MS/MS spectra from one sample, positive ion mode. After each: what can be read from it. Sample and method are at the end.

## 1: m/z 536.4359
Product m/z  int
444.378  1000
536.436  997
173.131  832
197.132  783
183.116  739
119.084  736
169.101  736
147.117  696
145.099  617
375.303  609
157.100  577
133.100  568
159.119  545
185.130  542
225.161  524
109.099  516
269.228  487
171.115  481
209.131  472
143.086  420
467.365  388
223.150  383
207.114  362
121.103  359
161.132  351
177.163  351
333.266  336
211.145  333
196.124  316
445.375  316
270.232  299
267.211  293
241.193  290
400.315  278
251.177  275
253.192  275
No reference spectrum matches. Formula: undetermined. Fragments with one fitting formula: 169.101 C13H13+, 161.132 C12H17+, 157.100 C12H13+, 147.117 C11H15+, 143.086 C11H11+, 119.084 C9H11+. RT 8.7 min.

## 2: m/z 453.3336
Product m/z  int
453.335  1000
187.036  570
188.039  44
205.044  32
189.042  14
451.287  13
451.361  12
Best ion formula, uncertain: C28H46NaO3+. Estimated probability 0.58. RT 8.7 min.
Peaks: 187.036 = C9H8NaO3+ | 453.335 = C28H46NaO3+ precursor
Chance of each structure for C28H46O3 [M+Na]+: Cc1c(O)cc2c(c1C=O)OC(C)(CCCC(C)CCCC(C)CCCC(C)C)CC2: 11% | Cc1cc(O)c(C=O)c2c1OC(C)(CCCC(C)CCCC(C)CCCC(C)C)CC2: 10% | CC(=O)c1c(O)ccc2c1OC(C)(CCCC(C)CCCC(C)CCCC(C)C)CC2: 6% | CC(=O)c1cc2c(cc1O)OC(C)(CCCC(C)CCCC(C)CCCC(C)C)CC2: 4% | other: 69%

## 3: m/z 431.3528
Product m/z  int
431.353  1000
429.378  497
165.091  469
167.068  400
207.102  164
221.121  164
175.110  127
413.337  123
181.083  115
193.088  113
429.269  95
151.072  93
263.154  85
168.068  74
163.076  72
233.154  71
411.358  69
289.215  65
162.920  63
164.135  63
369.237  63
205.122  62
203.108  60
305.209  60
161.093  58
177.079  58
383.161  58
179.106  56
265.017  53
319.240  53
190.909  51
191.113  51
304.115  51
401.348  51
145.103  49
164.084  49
Best ion formula, uncertain: C28H47O3+. RT 8.9 min.

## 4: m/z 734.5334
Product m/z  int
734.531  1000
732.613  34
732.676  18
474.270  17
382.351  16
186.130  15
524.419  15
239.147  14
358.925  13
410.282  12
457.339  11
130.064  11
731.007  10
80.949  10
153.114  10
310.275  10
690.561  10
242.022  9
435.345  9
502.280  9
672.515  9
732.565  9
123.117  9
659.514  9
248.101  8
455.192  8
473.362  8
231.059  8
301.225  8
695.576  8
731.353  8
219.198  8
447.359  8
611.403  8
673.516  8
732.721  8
Ion formula C44H73NNaO6+; adduct and structure open. Another ion of the same compound would help confirm this. RT 8.9 min.

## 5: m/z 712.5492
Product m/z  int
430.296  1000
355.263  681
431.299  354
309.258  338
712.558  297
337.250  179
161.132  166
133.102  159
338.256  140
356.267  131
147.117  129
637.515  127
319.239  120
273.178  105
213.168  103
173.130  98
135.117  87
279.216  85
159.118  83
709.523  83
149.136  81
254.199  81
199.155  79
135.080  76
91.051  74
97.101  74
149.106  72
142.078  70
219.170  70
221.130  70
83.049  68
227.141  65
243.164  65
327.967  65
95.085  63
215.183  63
Likely formula C44H73NO6 ([M+H]+, ion C44H74NO6+). This scan alone may not settle the call. Estimated probability 0.86. RT 9.0 min.
Peaks: 83.049 = C5H7O+ | 95.085 = C7H11+ | 97.101 = C7H13+ | 135.080 = C9H11O+ | 135.117 = C10H15+ | 147.117 = C11H15+ | 161.132 = C12H17+ | 279.216 = C14H31O5+ | 309.258 = C23H33+ | 319.239 = C24H31+ | 337.250 = C24H33O+ | 355.263 = C24H35O2+ | 430.296 = C26H40NO4+ | 637.515 = C42H69O4+
Chance of each structure for C44H73NO6 [M+H]+: CCCCCCCCC=CCCCCCCCC(=O)OC1CCC2(C)C(CCC3C2CC(=O)C2(C)C(C(C)CCC(=O)NCC(=O)O)CCC32)C1 (in silico): 13% | other: 87%

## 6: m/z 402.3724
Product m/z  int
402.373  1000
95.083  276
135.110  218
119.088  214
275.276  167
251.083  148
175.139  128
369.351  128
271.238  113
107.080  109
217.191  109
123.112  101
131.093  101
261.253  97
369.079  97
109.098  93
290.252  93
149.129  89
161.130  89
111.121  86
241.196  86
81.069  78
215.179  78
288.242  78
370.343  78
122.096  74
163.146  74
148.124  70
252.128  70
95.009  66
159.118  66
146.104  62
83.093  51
Ion formula C27H48NO+; adduct and structure open. This scan alone may not settle the call. Some main peaks are unassigned, so the spectrum may be mixed. RT 9.0 min.

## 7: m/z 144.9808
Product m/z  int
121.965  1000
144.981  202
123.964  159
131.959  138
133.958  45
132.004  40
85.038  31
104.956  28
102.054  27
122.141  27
Reads as inorganic or metal-containing ion. Estimated probability 0.80. RT 9.1 min.

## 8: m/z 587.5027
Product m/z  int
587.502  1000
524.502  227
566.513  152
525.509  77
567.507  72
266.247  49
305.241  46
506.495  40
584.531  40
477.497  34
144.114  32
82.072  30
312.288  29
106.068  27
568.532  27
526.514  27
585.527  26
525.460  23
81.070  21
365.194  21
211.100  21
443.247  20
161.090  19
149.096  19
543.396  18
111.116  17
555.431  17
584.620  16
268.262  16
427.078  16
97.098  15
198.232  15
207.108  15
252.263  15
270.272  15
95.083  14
Ion formula C36H68NaO4+; adduct and structure open. Another ion of the same compound would help confirm this. RT 9.3 min.

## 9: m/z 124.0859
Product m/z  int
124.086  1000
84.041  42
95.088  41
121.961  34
Ion formula C6H10N3+; adduct and structure open. This scan alone may not settle the call. RT 9.4 min.

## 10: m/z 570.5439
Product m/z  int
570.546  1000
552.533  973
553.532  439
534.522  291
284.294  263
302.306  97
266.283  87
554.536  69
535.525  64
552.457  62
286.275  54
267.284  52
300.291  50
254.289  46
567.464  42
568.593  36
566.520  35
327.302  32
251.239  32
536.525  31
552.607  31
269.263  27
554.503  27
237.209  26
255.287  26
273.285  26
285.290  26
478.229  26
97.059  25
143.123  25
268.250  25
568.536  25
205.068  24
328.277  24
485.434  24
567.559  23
Likely formula C35H71NO4 ([M+H]+, ion C35H72NO4+). This scan alone may not settle the call. Estimated probability 0.92. RT 9.4 min.
Peaks: 266.283 = C18H36N+ | 284.294 = C18H38NO+ | 286.275 = C17H36NO2+ | 302.306 = C18H40NO2+ | 534.522 = C35H68NO2+ | 552.533 = C35H70NO3+ | 570.546 = C35H72NO4+ precursor

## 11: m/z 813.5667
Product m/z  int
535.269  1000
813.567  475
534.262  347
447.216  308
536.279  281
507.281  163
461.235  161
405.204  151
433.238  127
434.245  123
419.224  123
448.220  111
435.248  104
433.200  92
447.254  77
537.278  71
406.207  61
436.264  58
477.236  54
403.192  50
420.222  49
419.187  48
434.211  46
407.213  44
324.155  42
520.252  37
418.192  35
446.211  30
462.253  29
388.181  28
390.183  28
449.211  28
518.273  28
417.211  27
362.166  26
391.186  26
Tentatively C=CC1=C(C)C2=NC1=CC1=NC(=CC3=C(C)C4=C(O)CC(=C5NC(=C2)C(C)C5CCC(=O)OCC=C(C)CCCC(C)CCCC(C)CCCC(C)C)C4=N3)C(CC)=C1C or a related isomer (C53H72N4O3, [M+H]+). Estimated probability 0.62. RT 9.4 min.
Peaks: 403.192 = C27H23N4+ | 405.204 = C27H25N4+ | 407.213 = C28H27N2O+ | 419.187 = C27H23N4O+ | 419.224 = C28H27N4+ | 433.200 = C28H25N4O+ | 433.238 = C29H29N4+ | 434.211 = C30H28NO2+ | 434.245 = C31H32NO+ | 435.248 = C26H33N3O3+• | 436.264 = C31H34NO+ | 447.216 = C29H27N4O+ | 447.254 = C30H31N4+ | 461.235 = C32H31NO2+• | 534.262 = C33H34N4O3+• | 535.269 = C33H35N4O3+ | 536.279 = C33H36N4O3+• | 813.567 = C53H73N4O3+ precursor
Chance of each structure for C53H72N4O3 [M+H]+: C=CC1=C(C)C2=NC1=CC1=NC(=CC3=C(C)C4=C(O)CC(=C5NC(=C2)C(C)C5CCC(=O)OCC=C(C)CCCC(C)CCCC(C)CCCC(C)C)C4=N3)C(CC)=C1C: 62% | other: 38%

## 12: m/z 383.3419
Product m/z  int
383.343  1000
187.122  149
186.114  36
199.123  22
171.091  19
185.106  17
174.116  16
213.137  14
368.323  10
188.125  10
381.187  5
Best ion formula, uncertain: C26H43N2+. Estimated probability 0.82. RT 9.4 min.
Peaks: 171.091 = C11H11N2+ | 185.106 = C12H13N2+ | 186.114 = C12H14N2+• | 187.122 = C12H15N2+ | 199.123 = C13H15N2+ | 213.137 = C14H17N2+ | 383.343 = C26H43N2+ precursor

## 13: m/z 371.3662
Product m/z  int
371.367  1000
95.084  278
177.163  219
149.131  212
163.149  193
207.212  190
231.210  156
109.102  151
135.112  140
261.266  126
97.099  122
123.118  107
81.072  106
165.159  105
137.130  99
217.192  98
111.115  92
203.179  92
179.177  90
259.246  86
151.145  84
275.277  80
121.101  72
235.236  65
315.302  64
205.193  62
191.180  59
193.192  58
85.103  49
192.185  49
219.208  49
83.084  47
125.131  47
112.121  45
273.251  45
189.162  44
Ion formula C27H47+; adduct and structure open. This scan alone may not settle the call. RT 9.5 min.

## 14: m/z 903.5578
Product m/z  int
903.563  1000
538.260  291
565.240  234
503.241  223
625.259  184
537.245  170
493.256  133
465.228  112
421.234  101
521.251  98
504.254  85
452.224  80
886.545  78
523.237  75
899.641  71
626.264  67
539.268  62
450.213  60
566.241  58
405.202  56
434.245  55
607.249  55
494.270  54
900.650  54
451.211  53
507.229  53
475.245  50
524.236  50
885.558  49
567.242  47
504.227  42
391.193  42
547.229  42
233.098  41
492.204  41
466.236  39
Tentatively C=Cc1c(C)c2cc3nc(c4c5nc(cc6[nH]c(cc1[nH]2)c(C)c6CC)C(C)=C5C(=O)OC4(O)C(=O)OC)C(CCC(=O)OCC=C(C)CCCC(C)CCCC(C)CCCC(C)C)C3C or a related isomer (C55H74N4O7, [M+H]+). Likely class: Tetrapyrroles and derivatives. This scan alone may not settle the call. Estimated probability 0.55. RT 9.8 min.
Peaks: 391.193 = C28H25NO+• | 434.245 = C31H32NO+ | 450.213 = C26H30N2O5+• | 466.236 = C31H32NO3+ | 492.204 = C34H26N3O+ | 504.227 = C32H30N3O3+ | 504.254 = C34H34NO3+ | 507.229 = C32H31N2O4+ | 524.236 = C28H34N3O7+ | 539.268 = C37H35N2O2+ | 565.240 = C33H33N4O5+ | 903.563 = C55H75N4O7+ precursor
Chance of each structure for C55H74N4O7 [M+H]+: C=Cc1c(C)c2cc3nc(c4c5nc(cc6[nH]c(cc1[nH]2)c(C)c6CC)C(C)=C5C(=O)OC4(O)C(=O)OC)C(CCC(=O)OCC=C(C)CCCC(C)CCCC(C)CCCC(C)C)C3C: 55% | other: 45%

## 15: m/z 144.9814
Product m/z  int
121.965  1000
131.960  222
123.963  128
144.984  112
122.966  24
Reads as inorganic or metal-containing ion. Estimated probability 0.80. RT 10.0 min.

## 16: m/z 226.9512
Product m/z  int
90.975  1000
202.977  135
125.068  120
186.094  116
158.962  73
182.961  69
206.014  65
Probably not a sample metabolite as such: salt cluster ion, C3HO4F3Na3+. This scan alone may not settle the call. Estimated probability 0.95. RT 10.0 min.

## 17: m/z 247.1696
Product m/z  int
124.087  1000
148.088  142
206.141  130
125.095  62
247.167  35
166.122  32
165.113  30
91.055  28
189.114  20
Best ion formula, uncertain: C16H23O2+. Some main peaks are unassigned, so the spectrum may be mixed. RT 10.0 min.

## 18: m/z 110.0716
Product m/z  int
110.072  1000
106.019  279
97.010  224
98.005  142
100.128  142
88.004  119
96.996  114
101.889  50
Likely formula C5H7N3 ([M+H]+, ion C5H8N3+). RT 10.0 min.

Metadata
Organism or sample type: Homo sapiens
Mass spectrometer: maXis
Sample: extract: methanol-water (1:1); method: reverse phase C18, ESI positive, maXis II; clinical group: healthy; material: feces
Project: twin study
